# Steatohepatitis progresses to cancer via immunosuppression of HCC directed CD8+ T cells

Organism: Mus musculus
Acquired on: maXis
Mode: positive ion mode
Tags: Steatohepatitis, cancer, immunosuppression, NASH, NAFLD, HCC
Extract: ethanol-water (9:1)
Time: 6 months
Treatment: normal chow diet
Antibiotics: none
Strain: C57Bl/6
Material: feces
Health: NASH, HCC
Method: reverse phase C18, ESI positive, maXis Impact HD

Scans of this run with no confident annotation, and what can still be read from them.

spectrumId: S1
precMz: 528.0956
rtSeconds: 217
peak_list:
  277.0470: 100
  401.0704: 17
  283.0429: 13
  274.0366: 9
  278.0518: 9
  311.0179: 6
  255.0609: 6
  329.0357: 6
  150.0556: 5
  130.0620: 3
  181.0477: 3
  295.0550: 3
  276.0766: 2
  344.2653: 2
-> Formula candidates: C25H22NO10S+ (score 0.13, explains 94%). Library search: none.

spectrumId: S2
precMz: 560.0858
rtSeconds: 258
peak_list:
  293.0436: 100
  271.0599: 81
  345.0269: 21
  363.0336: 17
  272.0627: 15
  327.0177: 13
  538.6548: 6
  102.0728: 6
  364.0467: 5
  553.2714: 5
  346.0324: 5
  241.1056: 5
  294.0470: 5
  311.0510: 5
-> Formula candidates: C28H18NO12+ (score 0.11, explains 73%). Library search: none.

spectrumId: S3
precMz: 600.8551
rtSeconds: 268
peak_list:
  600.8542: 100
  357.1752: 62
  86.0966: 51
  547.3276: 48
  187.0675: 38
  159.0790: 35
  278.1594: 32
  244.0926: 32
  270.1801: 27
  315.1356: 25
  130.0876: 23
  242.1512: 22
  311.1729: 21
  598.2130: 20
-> By mass alone: 130.0876 C6H12NO2+, 86.0966 C5H12N+. No confident formula. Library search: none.

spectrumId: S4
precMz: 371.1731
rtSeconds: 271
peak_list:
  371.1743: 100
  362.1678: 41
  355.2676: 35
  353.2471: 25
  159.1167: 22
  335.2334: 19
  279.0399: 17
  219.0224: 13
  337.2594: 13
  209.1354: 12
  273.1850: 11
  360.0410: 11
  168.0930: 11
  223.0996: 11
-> Losses from the precursor: C8H13NO5 to 168.0930. No confident formula. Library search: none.

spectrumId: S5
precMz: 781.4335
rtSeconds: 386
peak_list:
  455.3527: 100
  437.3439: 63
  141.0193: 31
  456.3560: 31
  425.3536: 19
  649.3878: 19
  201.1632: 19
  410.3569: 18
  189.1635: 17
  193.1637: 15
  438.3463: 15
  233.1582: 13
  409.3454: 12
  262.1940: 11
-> Tentative composition C41H65O14+. Confidence 0.58.
Peaks: 141.0193: C6H5O4+ | 189.1635: C14H21+ | 201.1632: C15H21+ | 409.3454: C29H45O+ | 455.3527: C30H47O3+ | 649.3878: C36H57O10+

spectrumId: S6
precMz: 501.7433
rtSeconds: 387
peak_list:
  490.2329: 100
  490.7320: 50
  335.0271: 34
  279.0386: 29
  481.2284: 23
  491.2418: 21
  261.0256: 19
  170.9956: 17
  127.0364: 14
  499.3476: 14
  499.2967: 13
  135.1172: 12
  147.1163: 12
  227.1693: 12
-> By mass alone: 135.1172 C10H15+. No confident formula. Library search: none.

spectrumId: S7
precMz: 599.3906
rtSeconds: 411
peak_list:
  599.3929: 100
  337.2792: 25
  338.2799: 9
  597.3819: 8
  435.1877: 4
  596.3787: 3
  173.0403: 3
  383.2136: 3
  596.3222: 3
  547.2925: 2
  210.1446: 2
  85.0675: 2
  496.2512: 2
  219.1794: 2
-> Tentative composition C34H56NaO7+. This ion alone may not settle the call.

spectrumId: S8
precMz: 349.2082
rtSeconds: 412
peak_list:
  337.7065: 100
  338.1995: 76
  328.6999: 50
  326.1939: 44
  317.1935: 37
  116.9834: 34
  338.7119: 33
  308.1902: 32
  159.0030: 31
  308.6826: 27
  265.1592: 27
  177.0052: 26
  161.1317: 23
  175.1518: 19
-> No confident formula. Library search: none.
